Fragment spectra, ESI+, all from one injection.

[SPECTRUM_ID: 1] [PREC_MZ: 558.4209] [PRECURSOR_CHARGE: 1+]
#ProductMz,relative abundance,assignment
81.0698,3,
97.0646,5,C6H9O+
99.0802,13,C6H11O+
101.0959,10,C6H13O+
115.0751,23,C6H11O2+
117.0907,100,C6H13O2+
157.1220,4,
175.1325,41,C9H19O3+
233.1742,25,C12H25O4+
251.1844,3,
291.2155,6,C15H31O5+
447.3453,5,
541.3930,6,C27H57O10+ (NH3 lost)
Interpretation: Tentatively PPG (9), CC(O)COC(C)COC(C)COC(C)COC(C)COC(C)COC(C)COC(C)COC(C)CO (C27H56O10, [M+NH4]+). tR 8.6 min.
Candidates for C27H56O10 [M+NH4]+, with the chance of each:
- 67% PPG (9), CC(O)COC(C)COC(C)COC(C)COC(C)COC(C)COC(C)COC(C)COC(C)CO
- 33% other

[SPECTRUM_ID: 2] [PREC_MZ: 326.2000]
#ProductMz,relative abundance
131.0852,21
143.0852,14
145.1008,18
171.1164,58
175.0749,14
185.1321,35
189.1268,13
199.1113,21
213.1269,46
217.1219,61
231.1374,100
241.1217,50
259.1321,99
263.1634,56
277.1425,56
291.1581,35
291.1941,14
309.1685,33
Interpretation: Probably not a sample metabolite as such: calcium adduct ion, CaC16H32NO3+. tR 8.8 min.

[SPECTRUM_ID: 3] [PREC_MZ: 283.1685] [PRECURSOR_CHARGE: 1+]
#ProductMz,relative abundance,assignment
81.0699,33,C6H9+
93.0697,20,C7H9+ (C12H14O2 lost)
95.0853,45,C7H11+ (C12H12O2 lost)
107.0852,30,C8H11+ (C11H12O2 lost)
109.1009,39,C8H13+ (C11H10O2 lost)
119.0852,21,C9H11+ (C10H12O2 lost)
121.1008,25,
123.1165,22,C9H15+ (C10H8O2 lost)
133.1008,23,
145.1008,23,
159.1165,20,
187.1115,20,C13H15O+ (C6H8O lost)
201.1631,26,C15H21+ (C4H2O2 lost)
219.1740,37,
237.1839,35,
247.1689,58,
265.1795,41,
283.1686,100,precursor
Interpretation: Tentative composition C19H23O2+. tR 8.8 min.

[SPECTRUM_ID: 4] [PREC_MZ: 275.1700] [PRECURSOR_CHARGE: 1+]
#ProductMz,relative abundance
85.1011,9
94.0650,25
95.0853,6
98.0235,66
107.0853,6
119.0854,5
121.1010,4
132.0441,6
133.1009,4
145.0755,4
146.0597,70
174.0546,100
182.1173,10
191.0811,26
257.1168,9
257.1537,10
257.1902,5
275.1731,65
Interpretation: By mass alone: 98.0235 C4H4NO2+, 94.0650 C6H8N+. tR 8.7 min.

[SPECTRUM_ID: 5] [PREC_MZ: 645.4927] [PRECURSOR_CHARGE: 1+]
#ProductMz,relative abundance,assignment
81.0698,99,C6H9+
93.0697,48,C7H9+
95.0853,100,C7H11+
105.0696,54,C8H9+
107.0853,40,C8H11+
109.1010,62,C8H13+
119.0852,37,C9H11+
121.1009,94,
123.1165,36,C9H15+
131.0852,35,C10H11+
133.1009,40,
135.1165,77,C10H15+
145.1009,39,
147.1165,37,C11H15+
149.1322,47,C11H17+
369.3509,44,
519.4180,44,
537.4290,37,
Interpretation: Tentative composition C36H69O9+. Another ion of the same compound would help confirm this. tR 8.6 min.

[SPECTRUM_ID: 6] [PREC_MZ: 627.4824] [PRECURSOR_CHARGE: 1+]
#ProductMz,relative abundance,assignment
79.0542,35,C6H7+
81.0698,94,C6H9+
93.0697,52,C7H9+
95.0853,100,C7H11+
105.0696,54,C8H9+
107.0853,43,C8H11+
109.1009,61,C8H13+
119.0853,34,C9H11+
121.1009,87,
123.1165,34,C9H15+
131.0852,35,C10H11+
133.1008,43,
135.1165,72,C10H15+
145.1008,43,
147.1165,36,C11H15+
149.1322,42,C11H17+
369.3506,37,
519.4180,43,
Interpretation: Likely formula C36H66O8 ([M+H]+, ion C36H67O8+). tR 8.6 min.

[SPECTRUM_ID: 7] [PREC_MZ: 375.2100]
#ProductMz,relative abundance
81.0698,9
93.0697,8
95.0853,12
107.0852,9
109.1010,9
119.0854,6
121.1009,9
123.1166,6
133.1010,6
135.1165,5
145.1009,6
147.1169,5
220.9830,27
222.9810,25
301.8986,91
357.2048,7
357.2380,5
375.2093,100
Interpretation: By mass alone: 147.1169 C11H15+, 135.1165 C10H15+, 123.1166 C9H15+, 119.0854 C9H11+, 109.1010 C8H13+, 107.0852 C8H11+, 95.0853 C7H11+, 93.0697 C7H9+, 81.0698 C6H9+. tR 8.8 min.

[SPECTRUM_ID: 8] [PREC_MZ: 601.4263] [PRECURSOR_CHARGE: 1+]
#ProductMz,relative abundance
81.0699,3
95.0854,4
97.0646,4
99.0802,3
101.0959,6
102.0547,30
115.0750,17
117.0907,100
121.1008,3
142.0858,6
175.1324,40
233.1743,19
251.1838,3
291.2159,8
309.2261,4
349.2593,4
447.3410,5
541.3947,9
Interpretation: By mass alone: 142.0858 C7H12NO2+, 117.0907 C6H13O2+, 115.0750 C6H11O2+, 102.0547 C4H8NO2+, 101.0959 C6H13O+. tR 8.6 min.

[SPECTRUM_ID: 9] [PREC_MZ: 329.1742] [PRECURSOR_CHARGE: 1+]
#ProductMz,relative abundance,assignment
81.0699,26,C6H9+
91.0540,18,C7H7+
93.0697,34,C7H9+
95.0853,27,C7H11+
105.0697,27,C8H9+
107.0853,28,C8H11+
109.1010,21,C8H13+
119.0853,28,C9H11+
121.1009,21,
131.0854,21,C10H11+ (C10H14O4 lost)
133.1008,19,
139.0750,22,C8H11O2+ (C12H14O2 lost)
145.1009,22,
283.1687,35,C19H23O2+ (CH2O2 lost)
293.1530,15,C20H21O2+ (2 H2O lost)
311.1635,65,C20H23O3+ (H2O lost)
311.2021,39,
329.1732,100,precursor
Interpretation: Tentatively Crocetin, CC(C=CC=C(C)C(=O)O)=CC=CC=C(C)C=CC=C(C)C(=O)O or a related isomer (C20H24O4, [M+H]+). tR 8.6 min.
Candidates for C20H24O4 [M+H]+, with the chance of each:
- 39% Crocetin, CC(C=CC=C(C)C(=O)O)=CC=CC=C(C)C=CC=C(C)C(=O)O
- 3% CC(C=CC1=C(C)C(=O)C(O)=CC1(C)C)=CC=CC(C)=CC(=O)O (in silico)
- 58% other

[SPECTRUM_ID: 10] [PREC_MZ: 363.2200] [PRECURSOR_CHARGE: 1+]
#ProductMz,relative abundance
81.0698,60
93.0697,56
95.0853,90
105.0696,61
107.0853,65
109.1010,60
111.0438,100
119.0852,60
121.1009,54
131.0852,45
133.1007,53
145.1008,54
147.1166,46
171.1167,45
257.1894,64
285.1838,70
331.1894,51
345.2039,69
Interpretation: By mass alone: 171.1167 C13H15+, 147.1166 C11H15+, 131.0852 C10H11+, 119.0852 C9H11+, 111.0438 C6H7O2+, 109.1010 C8H13+, 107.0853 C8H11+, 105.0696 C8H9+, 95.0853 C7H11+, 93.0697 C7H9+, 81.0698 C6H9+. tR 8.7 min.

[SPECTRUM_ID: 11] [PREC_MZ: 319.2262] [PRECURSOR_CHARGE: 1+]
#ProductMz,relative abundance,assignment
81.0698,62,C6H9+
93.0697,60,C7H9+
95.0853,85,C7H11+
105.0696,55,C8H9+
107.0853,63,C8H11+
109.1009,76,C8H13+
119.0853,66,C9H11+
121.1008,63,
133.1008,51,
145.1009,63,
147.1166,51,C11H15+ (C9H16O3 lost)
149.0958,80,C10H13O+ (C10H18O2 lost)
159.1165,51,
273.1844,69,C18H25O2+ (C2H6O lost)
283.1689,51,
301.1786,100,
301.2147,73,C20H29O2+ (H2O lost)
319.2256,86,precursor
Interpretation: Composition C20H31O3+; not identified further. tR 8.8 min.

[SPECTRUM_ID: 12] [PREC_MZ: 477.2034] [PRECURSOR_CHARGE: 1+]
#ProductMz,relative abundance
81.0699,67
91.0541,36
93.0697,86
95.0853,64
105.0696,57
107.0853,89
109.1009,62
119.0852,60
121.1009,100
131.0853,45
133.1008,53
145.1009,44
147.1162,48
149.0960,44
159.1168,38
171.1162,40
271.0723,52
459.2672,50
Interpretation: By mass alone: 171.1162 C13H15+, 149.0960 C10H13O+, 147.1162 C11H15+, 131.0853 C10H11+, 119.0852 C9H11+, 109.1009 C8H13+, 107.0853 C8H11+, 105.0696 C8H9+, 95.0853 C7H11+, 93.0697 C7H9+, 91.0541 C7H7+, 81.0699 C6H9+. Often a marker: 91.0541 (benzyl or tropylium); isomers are possible. Candidate ion formulas, none certain: C25H34O7P+ 0.25. tR 8.9 min.

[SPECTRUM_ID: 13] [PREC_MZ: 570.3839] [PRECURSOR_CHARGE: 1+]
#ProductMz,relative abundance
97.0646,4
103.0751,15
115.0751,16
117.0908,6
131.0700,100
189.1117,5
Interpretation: Candidate ion formulas, none certain: C27H56NO11+ 0.59. Top candidate: [M+NH4]+ of C27H52O11. Assuming C27H56NO11+: assigned ions: 189.1117 C9H17O4+, 131.0700 C6H11O3+, 117.0908 C6H13O2+, 115.0751 C6H11O2+, 103.0751 C5H11O2+, 97.0646 C6H9O+. tR 8.9 min.

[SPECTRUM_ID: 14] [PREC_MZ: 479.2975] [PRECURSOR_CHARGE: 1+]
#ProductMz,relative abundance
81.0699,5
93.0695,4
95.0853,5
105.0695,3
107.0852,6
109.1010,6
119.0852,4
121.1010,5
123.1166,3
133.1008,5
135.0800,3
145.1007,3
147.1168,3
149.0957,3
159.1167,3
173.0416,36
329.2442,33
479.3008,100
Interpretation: By mass alone: 149.0957 C10H13O+, 147.1168 C11H15+, 135.0800 C9H11O+, 123.1166 C9H15+, 119.0852 C9H11+, 109.1010 C8H13+, 107.0852 C8H11+, 105.0695 C8H9+, 95.0853 C7H11+, 93.0695 C7H9+, 81.0699 C6H9+. Candidate ion formulas, none certain: C25H44NaO7+ 0.26. tR 9.0 min.

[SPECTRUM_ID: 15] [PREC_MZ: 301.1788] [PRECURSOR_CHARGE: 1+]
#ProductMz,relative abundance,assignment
81.0334,20,C5H5O+
81.0698,13,C6H9+
93.0697,9,C7H9+
95.0489,17,C6H7O+
95.0853,17,C7H11+
107.0853,11,C8H11+ (C11H14O3 lost)
109.1009,12,C8H13+ (C11H12O3 lost)
119.0852,12,C9H11+ (C10H14O3 lost)
121.1009,10,
131.0852,10,C10H11+ (C9H14O3 lost)
145.1008,12,
189.1269,12,C13H17O+ (C6H8O2 lost)
237.1637,11,C18H21+ (CH2O2 + H2O lost)
255.1744,19,C18H23O+ (CH2O2 lost)
265.1582,15,C19H21O+ (2 H2O lost)
283.1333,10,
283.1694,77,C19H23O2+ (H2O lost)
301.1792,100,precursor
Interpretation: Tentative composition C19H25O3+. This scan alone may not settle the call. tR 8.5 min.

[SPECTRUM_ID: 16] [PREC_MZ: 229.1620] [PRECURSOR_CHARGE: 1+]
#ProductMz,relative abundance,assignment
77.0056,5,C2H5OS+ (C11H20 lost)
81.0698,5,C6H9+ (C7H16OS lost)
83.0854,6,C6H11+ (C7H14OS lost)
91.0210,5,C3H7OS+ (C10H18 lost)
95.0853,9,C7H11+ (C6H14OS lost)
97.1009,6,C7H13+ (C6H12OS lost)
105.0368,4,C4H9OS+ (C9H16 lost)
107.0852,2,C8H11+ (C5H14OS lost)
109.1009,11,C8H13+ (C5H12OS lost)
111.1165,2,C8H15+ (C5H10OS lost)
121.1010,2,
123.1164,11,C9H15+ (C4H10OS lost)
137.1321,2,C10H17+ (C3H8OS lost)
173.0957,2,
179.1790,4,C13H23+ (H2OS lost)
183.1165,2,
211.1120,2,
229.1613,100,precursor
Interpretation: Likely formula C13H24OS ([M+H]+, ion C13H25OS+). tR 9.0 min.

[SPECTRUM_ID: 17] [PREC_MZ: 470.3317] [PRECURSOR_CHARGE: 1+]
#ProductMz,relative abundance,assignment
81.0698,11,C6H9+
87.0439,74,C4H7O2+
93.0696,11,C7H9+
95.0853,15,C7H11+
107.0854,14,C8H11+
109.1010,12,C8H13+
115.0751,20,C6H11O2+
117.0907,100,C6H13O2+
119.0855,12,C9H11+
121.1008,12,
131.0700,26,C6H11O3+
131.1064,11,C7H15O2+
133.1008,12,
145.0856,90,
175.1327,38,C9H19O3+
233.1734,14,C12H25O4+
417.2685,11,
470.3318,14,precursor
Interpretation: Likely formula C22H44O9 ([M+NH4]+, ion C22H48NO9+). tR 8.5 min.

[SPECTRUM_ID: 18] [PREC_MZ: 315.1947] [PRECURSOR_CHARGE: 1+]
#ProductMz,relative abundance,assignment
81.0698,18,C6H9+
93.0696,12,C7H9+
95.0853,22,C7H11+
107.0852,17,C8H11+
109.1010,23,C8H13+
119.0852,14,C9H11+ (C11H16O3 lost)
121.1009,15,
133.1009,13,
145.1008,12,
159.1164,12,
213.1269,13,C15H17O+ (C5H10O2 lost)
269.1534,13,C18H21O2+ (C2H6O lost)
269.1898,35,C19H25O+ (CH2O2 lost)
274.1484,13,
297.1480,31,
297.1860,68,
297.2223,17,
315.1951,100,precursor
Interpretation: Composition C20H27O3+; not identified further. tR 8.9 min.

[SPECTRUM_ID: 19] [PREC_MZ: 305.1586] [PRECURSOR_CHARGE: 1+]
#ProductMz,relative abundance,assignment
81.0698,5,C6H9+
93.0698,3,
95.0853,5,C7H11+
107.0853,5,C8H11+ (C6H14O7 lost)
109.1009,4,
119.0852,5,C9H11+ (C5H14O7 lost)
127.1114,4,
129.0179,100,C5H5O4+ (C9H20O3 lost)
135.1164,4,
139.0022,6,
145.1008,4,
157.0129,11,C6H5O5+ (C8H20O2 lost)
159.1166,4,
185.0804,39,C9H13O4+ (C5H12O3 lost)
287.1632,4,
287.1992,4,
Interpretation: Tentatively 1,3-Dibutyl citrate, CCCCOC(=O)CC(O)(CC(=O)OCCCC)C(=O)O or a related isomer (C14H24O7, [M+H]+). Likely class: Carboxylic acids and derivatives. tR 8.5 min.

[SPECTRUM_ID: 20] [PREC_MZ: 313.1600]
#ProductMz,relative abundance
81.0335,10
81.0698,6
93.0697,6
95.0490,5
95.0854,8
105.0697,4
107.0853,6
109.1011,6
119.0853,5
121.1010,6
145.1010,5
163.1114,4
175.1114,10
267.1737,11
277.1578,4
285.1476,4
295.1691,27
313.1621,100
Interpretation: By mass alone: 163.1114 C11H15O+, 119.0853 C9H11+, 109.1011 C8H13+, 107.0853 C8H11+, 105.0697 C8H9+, 95.0854 C7H11+, 95.0490 C6H7O+, 93.0697 C7H9+, 81.0698 C6H9+, 81.0335 C5H5O+. tR 8.8 min.

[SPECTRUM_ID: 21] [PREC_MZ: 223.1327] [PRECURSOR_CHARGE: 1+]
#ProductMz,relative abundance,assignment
93.0697,4,C7H9+ (C6H10O3 lost)
95.0853,3,C7H11+ (C6H8O3 lost)
107.0853,9,C8H11+ (C5H8O3 lost)
119.0853,4,C9H11+ (C4H8O3 lost)
121.1009,3,
135.0803,3,C9H11O+ (C4H8O2 lost)
135.1165,28,C10H15+ (C3H4O3 lost)
137.0958,3,C9H13O+ (C4H6O2 lost)
145.1008,3,
149.0230,29,
163.1113,7,C11H15O+ (C2H4O2 lost)
167.1063,2,C10H15O2+ (C3H4O lost)
177.0542,7,
177.1271,2,C12H17O+ (CH2O2 lost)
191.1061,2,C12H15O2+ (CH4O lost)
205.1220,2,C13H17O2+ (H2O lost)
205.1583,2,
223.1324,100,precursor
Interpretation: Composition C13H19O3+; not identified further. tR 8.9 min.

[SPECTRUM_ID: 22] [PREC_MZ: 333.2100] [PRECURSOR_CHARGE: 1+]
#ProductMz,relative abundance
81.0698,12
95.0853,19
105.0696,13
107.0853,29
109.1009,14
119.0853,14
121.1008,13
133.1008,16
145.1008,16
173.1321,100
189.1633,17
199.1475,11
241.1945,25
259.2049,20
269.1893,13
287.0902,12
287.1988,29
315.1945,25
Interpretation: By mass alone: 173.1321 C13H17+, 119.0853 C9H11+, 109.1009 C8H13+, 107.0853 C8H11+, 105.0696 C8H9+, 95.0853 C7H11+, 81.0698 C6H9+. tR 8.6 min.

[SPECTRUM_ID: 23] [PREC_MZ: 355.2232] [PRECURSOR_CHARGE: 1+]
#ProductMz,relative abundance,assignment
81.0698,7,C6H9+
83.0854,9,C6H11+
89.0595,100,C4H9O2+
93.0697,7,C7H9+
95.0852,10,C7H11+
98.9839,28,H4O4P+
101.0958,18,C6H13O+
107.0852,8,C8H11+
109.1010,11,C8H13+
121.1008,10,
123.1164,6,C9H15+
124.9995,10,C2H6O4P+
133.1006,7,
145.1219,46,C8H17O2+
187.0361,26,C4H12O6P+ (C12H24 lost)
243.0985,87,C8H20O6P+ (C8H16 lost)
301.2144,7,
337.1787,7,
Interpretation: Likely formula C16H35O6P ([M+H]+, ion C16H36O6P+). tR 8.9 min.
Candidates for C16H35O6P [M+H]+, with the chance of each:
- 10% 2-(2-butoxyethoxy)ethyl octyl hydrogen phosphate, CCCCCCCCOP(=O)(O)OCCOCCOCCCC
- 90% other

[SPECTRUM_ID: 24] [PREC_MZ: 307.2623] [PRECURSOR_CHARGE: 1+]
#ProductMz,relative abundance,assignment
81.0698,74,C6H9+
93.0697,47,C7H9+
95.0853,100,C7H11+
107.0853,73,C8H11+
109.1010,83,C8H13+ (C12H22O2 lost)
119.0852,48,C9H11+ (C11H24O2 lost)
121.1009,67,
123.1166,54,C9H15+ (C11H20O2 lost)
133.1007,62,
135.1165,49,C10H15+ (C10H20O2 lost)
147.1164,47,C11H15+ (C9H20O2 lost)
159.1165,43,
163.1478,73,C12H19+ (C8H16O2 lost)
271.1686,42,
271.2407,52,C20H31+ (2 H2O lost)
289.1790,91,
289.2149,43,
289.2517,48,C20H33O+ (H2O lost)
Interpretation: Likely formula C20H34O2 ([M+H]+, ion C20H35O2+). tR 9.0 min.

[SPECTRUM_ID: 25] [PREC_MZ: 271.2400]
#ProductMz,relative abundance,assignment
81.0698,32,C6H9+ (C14H22 lost)
95.0853,35,C7H11+ (C13H20 lost)
107.0853,28,C8H11+ (C12H20 lost)
109.1009,42,C8H13+ (C12H18 lost)
119.0852,32,C9H11+ (C11H20 lost)
120.0886,21,
121.1009,52,
122.1042,46,
127.0750,23,
133.1008,38,
147.1164,20,C11H15+ (C9H16 lost)
175.1478,23,C13H19+ (C7H12 lost)
176.1510,24,
200.1509,29,
215.1790,20,C16H23+ (C4H8 lost)
218.1616,35,
236.1721,96,
271.2411,100,precursor
Interpretation: Tentative composition C20H31+. tR 9.0 min.
